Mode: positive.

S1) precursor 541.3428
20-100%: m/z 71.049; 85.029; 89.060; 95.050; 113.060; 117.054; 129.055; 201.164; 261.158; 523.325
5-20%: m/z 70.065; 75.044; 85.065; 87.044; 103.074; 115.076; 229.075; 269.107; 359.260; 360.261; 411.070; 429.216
By mass alone: 117.054 C5H9O3+, 115.076 C6H11O2+, 95.050 C6H7O+, 89.060 C4H9O2+, 87.044 C4H7O2+, 85.029 C4H5O2+, 75.044 C3H7O2+, 70.065 C4H8N+. Possible markers: 89.060 (polyethylene glycol unit). Retention 25.1 min.

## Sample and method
Species: Nocardia
MS platform: maXis
Preparation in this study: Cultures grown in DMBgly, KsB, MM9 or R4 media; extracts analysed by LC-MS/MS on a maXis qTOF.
Medium: MM9
Strain: IFM0406
Study: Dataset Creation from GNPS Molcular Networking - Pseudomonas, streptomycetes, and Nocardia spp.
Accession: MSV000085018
